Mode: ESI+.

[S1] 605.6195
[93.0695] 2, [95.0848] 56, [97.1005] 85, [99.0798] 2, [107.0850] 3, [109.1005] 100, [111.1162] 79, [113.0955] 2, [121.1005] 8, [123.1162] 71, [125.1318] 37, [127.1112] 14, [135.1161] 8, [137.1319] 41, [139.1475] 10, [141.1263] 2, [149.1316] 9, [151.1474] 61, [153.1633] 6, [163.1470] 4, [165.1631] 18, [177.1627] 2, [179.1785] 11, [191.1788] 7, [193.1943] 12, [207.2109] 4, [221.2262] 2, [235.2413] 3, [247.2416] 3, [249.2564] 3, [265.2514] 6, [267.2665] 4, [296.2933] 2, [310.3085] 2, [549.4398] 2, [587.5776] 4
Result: By mass alone: 165.1631 C12H21+, 153.1633 C11H21+, 151.1474 C11H19+, 149.1316 C11H17+, 139.1475 C10H19+, 137.1319 C10H17+, 135.1161 C10H15+, 125.1318 C9H17+, 123.1162 C9H15+, 121.1005 C9H13+, 111.1162 C8H15+, 109.1005 C8H13+, 97.1005 C7H13+, 95.0848 C7H11+. Formula: undetermined. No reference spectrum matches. RT = 61.4 min

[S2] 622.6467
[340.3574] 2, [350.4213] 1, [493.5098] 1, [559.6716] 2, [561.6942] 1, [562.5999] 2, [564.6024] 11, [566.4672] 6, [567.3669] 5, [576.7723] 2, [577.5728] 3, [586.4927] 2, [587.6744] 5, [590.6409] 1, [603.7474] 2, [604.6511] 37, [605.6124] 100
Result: Likely inorganic or metal-containing ion. RT = 61.4 min

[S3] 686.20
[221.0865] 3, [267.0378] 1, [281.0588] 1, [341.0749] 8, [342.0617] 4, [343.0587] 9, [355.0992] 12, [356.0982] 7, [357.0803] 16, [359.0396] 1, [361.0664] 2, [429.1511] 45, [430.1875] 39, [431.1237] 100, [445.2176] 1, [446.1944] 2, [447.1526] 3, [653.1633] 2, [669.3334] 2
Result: Likely siloxane background ion. This scan alone may not settle the call. RT = 61.9 min

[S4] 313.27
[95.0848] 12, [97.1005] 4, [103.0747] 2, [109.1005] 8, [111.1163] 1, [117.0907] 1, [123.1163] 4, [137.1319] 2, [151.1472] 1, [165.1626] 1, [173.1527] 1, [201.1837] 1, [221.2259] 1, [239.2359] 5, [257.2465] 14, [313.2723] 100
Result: By mass alone: 111.1163 C8H15+, 109.1005 C8H13+, 97.1005 C7H13+, 95.0848 C7H11+. Formula: undetermined. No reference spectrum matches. RT = 62.0 min

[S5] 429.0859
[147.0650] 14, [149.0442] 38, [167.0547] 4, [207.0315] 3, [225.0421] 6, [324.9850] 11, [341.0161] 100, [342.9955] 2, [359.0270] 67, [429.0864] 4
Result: Likely siloxane background ion. RT = 62.3 min

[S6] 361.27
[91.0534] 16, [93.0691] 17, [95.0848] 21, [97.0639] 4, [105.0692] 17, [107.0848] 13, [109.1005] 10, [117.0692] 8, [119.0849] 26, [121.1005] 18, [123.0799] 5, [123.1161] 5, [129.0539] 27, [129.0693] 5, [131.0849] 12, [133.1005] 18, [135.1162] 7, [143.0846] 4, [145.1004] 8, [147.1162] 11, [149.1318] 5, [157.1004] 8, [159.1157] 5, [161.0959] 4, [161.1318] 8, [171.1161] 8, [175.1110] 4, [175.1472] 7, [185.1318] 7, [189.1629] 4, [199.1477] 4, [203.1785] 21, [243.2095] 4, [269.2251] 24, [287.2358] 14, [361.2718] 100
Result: By mass alone: 161.1318 C12H17+, 159.1157 C12H15+, 157.1004 C12H13+, 149.1318 C11H17+, 147.1162 C11H15+, 145.1004 C11H13+, 143.0846 C11H11+, 135.1162 C10H15+, 133.1005 C10H13+, 131.0849 C10H11+, 129.0693 C10H9+, 123.1161 C9H15+, 121.1005 C9H13+, 119.0849 C9H11+, 117.0692 C9H9+, 109.1005 C8H13+, 107.0848 C8H11+, 105.0692 C8H9+, 95.0848 C7H11+, 93.0691 C7H9+, 91.0534 C7H7+. Often a marker: 91.0534 (benzyl or tropylium); isomers are possible. Formula: undetermined. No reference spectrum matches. RT = 62.4 min

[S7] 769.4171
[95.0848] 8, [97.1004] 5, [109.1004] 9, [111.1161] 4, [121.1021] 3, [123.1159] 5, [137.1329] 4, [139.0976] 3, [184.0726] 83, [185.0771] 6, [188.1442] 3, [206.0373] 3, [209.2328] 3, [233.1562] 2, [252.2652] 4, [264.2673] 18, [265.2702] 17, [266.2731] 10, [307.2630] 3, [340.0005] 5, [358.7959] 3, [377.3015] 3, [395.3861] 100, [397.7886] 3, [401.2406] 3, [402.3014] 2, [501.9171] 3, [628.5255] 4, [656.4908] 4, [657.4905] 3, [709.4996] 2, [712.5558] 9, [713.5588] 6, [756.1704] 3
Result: By mass alone: 109.1004 C8H13+, 95.0848 C7H11+. Formula: undetermined. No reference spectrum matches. RT = 62.5 min

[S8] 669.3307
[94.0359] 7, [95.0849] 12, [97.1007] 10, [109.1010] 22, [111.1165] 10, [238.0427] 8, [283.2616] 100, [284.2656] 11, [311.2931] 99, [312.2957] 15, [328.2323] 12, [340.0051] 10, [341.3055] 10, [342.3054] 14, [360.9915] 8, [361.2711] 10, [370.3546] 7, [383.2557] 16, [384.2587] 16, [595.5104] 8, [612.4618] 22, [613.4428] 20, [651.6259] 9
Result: By mass alone: 111.1165 C8H15+, 109.1010 C8H13+, 97.1007 C7H13+, 95.0849 C7H11+. Formula: undetermined. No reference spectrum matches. RT = 62.7 min

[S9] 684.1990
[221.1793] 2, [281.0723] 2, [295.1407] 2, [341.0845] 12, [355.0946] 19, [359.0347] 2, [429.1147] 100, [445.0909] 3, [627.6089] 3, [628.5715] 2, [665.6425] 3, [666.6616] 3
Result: Likely siloxane background ion. This scan alone may not settle the call. RT = 62.9 min

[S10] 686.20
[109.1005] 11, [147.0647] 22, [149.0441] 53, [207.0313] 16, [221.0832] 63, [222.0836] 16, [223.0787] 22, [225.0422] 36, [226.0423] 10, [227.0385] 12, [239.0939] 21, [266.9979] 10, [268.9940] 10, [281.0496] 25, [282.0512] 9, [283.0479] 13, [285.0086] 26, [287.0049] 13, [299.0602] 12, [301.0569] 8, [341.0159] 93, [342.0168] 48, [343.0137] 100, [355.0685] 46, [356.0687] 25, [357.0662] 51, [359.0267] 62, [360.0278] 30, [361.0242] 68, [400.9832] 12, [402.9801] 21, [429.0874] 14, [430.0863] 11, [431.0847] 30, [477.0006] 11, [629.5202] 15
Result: By mass alone: 109.1005 C8H13+. Formula: undetermined. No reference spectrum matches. RT = 63.0 min

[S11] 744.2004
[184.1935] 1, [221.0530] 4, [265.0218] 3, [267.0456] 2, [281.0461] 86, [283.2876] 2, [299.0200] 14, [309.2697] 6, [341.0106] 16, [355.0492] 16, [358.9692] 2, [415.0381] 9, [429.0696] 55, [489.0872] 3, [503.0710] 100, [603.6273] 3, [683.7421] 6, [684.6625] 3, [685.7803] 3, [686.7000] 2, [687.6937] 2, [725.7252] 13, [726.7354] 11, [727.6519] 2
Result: Likely siloxane background ion. This scan alone may not settle the call. RT = 63.6 min

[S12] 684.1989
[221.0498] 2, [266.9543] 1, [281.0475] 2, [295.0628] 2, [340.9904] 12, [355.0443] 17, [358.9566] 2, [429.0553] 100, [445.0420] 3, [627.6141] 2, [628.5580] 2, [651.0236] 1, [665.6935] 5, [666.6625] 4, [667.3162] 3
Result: Likely siloxane background ion. This scan alone may not settle the call. RT = 63.9 min

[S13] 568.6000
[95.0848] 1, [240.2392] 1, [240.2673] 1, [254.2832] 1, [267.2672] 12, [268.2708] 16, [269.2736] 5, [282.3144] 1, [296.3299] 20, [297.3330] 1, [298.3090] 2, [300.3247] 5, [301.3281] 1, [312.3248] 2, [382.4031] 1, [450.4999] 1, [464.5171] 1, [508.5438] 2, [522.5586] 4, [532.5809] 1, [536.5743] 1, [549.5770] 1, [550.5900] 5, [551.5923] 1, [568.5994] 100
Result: Formula: undetermined. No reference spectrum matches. RT = 64.1 min

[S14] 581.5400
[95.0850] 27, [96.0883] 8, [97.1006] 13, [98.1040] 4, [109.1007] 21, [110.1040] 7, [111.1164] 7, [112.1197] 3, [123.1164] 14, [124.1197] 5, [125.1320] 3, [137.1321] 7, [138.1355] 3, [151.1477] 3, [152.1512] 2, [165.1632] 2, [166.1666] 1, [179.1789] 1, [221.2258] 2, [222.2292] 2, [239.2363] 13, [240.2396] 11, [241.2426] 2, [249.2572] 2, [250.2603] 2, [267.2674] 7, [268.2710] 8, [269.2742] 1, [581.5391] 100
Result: Ion formula probably C37H71O4+. The selected precursor is its M+2 isotope peak. RT = 64.4 min

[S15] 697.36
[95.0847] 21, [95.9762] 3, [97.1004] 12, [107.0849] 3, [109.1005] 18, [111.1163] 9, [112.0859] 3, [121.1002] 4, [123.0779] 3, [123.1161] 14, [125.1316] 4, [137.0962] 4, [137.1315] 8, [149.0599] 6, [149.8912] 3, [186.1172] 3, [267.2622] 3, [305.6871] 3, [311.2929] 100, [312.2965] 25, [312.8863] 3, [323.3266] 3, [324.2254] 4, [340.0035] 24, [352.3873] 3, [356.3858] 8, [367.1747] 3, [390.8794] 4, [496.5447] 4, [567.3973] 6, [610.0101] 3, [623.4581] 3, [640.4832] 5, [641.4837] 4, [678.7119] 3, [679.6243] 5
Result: By mass alone: 137.1315 C10H17+, 123.1161 C9H15+, 111.1163 C8H15+, 109.1005 C8H13+, 97.1004 C7H13+, 95.0847 C7H11+. Formula: undetermined. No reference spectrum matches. RT = 64.5 min

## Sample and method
Source: Homo sapiens
Instrument: LTQ Orbitrap Velos
Method: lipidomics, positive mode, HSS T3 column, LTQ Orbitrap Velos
Time: 48 h
Extract: MPLEx chloroform phase (lipids)
Material: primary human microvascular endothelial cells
Treatment: icMERS-CoV infection
Title: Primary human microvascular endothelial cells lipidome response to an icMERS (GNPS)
Tags: omics, lipidomics, MERS-CoV
